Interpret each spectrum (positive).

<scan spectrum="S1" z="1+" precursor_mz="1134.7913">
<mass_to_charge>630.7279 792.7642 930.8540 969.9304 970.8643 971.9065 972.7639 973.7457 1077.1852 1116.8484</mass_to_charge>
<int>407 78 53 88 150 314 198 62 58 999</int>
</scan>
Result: Tentative composition C60H112NO18+. This scan alone may not settle the call. Elutes at 22.9 min.

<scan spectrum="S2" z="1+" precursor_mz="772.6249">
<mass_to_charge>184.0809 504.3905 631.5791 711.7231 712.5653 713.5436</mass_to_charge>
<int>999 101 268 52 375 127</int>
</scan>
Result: Composition C44H87NO7P+; not identified further. Elutes at 23.0 min.

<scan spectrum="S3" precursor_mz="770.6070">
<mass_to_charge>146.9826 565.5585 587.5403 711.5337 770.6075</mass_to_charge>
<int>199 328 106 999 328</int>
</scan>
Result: C42H86NNaO7P+; most likely C42H86NO7P as [M+Na]+. No structure assigned. Class: Glycerophospholipids. Elutes at 23.0 min.
Peak assignments: 146.9826 = C2H5NaO4P+; 565.5585 = C37H73O3+; 587.5403 = C37H72NaO3+; 711.5337 = C39H77NaO7P+; 770.6075 = precursor

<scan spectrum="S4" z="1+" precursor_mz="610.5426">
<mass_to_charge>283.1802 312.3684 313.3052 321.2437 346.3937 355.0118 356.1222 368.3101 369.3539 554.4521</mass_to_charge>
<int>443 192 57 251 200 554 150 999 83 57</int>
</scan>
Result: Composition C37H72NO5+; not identified further. This scan alone may not settle the call. Elutes at 23.0 min.

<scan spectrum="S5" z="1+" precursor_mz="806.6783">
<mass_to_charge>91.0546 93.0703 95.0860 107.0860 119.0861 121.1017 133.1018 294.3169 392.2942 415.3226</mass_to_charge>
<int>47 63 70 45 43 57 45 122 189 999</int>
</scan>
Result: Fragments with one fitting formula: 121.1017 C9H13+, 95.0860 C7H11+, 93.0703 C7H9+. Formula: undetermined. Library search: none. Elutes at 23.0 min.

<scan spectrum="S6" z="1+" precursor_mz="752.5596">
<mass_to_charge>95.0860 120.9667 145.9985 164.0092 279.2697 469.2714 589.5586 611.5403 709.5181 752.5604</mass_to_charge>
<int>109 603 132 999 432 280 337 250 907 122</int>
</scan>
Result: Tentative composition C41H80NNaO7P+. Class: Glycerophospholipids. This scan alone may not settle the call. Elutes at 23.1 min.
Peak assignments: 95.0860 = C7H11+; 145.9985 = C2H6NNaO3P+; 164.0092 = C2H8NNaO4P+; 279.2697 = C19H35O+; 469.2714 = C23H43NaO6P+; 589.5586 = C39H73O3+; 611.5403 = C39H72NaO3+; 709.5181 = C39H75NaO7P+; 752.5604 = precursor

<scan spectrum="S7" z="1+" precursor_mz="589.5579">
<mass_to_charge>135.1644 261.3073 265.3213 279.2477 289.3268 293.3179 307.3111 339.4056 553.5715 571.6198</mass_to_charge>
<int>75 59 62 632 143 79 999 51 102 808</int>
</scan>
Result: Tentative composition C39H73O3+. This scan alone may not settle the call. Some main peaks are unassigned, so the spectrum may be mixed. Elutes at 23.2 min.

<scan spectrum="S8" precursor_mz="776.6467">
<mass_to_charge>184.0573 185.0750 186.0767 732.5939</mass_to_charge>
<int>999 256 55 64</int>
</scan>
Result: Tentative composition C44H89NO7P+. The selected precursor is its M+2 isotope peak. Elutes at 23.2 min.

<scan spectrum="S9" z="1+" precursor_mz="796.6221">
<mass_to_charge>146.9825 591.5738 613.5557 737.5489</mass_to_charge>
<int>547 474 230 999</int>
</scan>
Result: Tentative composition C44H88NNaO7P+. Elutes at 23.2 min.
Peak assignments: 146.9825 = C2H5NaO4P+; 591.5738 = C39H75O3+; 613.5557 = C39H74NaO3+; 737.5489 = C41H79NaO7P+

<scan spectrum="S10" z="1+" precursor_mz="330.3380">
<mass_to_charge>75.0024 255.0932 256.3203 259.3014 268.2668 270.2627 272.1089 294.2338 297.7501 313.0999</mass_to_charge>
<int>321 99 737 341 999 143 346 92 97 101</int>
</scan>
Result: Tentative composition C20H44NO2+. Some main peaks are unassigned, so the spectrum may be mixed. Elutes at 23.2 min.

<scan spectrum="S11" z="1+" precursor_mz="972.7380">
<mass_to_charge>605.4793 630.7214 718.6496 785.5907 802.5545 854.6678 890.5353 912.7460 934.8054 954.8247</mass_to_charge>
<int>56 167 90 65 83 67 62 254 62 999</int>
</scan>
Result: Tentative composition C54H102NO13+. This scan alone may not settle the call. Elutes at 23.2 min.

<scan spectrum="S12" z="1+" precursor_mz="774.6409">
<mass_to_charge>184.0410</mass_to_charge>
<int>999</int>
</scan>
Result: Tentative composition C44H89NO7P+. This scan alone may not settle the call. Elutes at 23.3 min.

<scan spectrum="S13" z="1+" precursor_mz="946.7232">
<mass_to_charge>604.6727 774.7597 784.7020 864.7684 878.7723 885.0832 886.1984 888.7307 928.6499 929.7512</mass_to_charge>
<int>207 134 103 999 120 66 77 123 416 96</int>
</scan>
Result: Tentative composition C52H100NO13+. This scan alone may not settle the call. Some main peaks are unassigned, so the spectrum may be mixed. Elutes at 23.3 min.

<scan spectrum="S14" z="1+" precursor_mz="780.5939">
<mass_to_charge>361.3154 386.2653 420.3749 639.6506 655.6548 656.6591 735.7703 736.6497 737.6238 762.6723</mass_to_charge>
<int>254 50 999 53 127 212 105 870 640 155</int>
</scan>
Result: A weak lead: PE 40:3, C45H84NO8P, [M+H-H2O]+. Some main peaks are unassigned, so the spectrum may be mixed. Elutes at 23.3 min.

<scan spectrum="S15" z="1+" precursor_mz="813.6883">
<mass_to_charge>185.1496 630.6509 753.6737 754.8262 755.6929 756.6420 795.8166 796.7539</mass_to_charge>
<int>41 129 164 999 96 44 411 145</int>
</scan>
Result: Tentative composition C47H94N2O6P+. This scan alone may not settle the call. Some main peaks are unassigned, so the spectrum may be mixed. Elutes at 23.3 min.

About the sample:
Sample origin: Homo sapiens
Mass spectrometer: LTQ Orbitrap Velos
Study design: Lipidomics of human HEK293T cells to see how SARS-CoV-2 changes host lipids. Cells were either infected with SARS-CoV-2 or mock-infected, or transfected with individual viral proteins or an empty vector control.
Material: cells
Time: 48 h
Strain: HEK293T
Treatment: viral protein orf7b plasmid
Dataset: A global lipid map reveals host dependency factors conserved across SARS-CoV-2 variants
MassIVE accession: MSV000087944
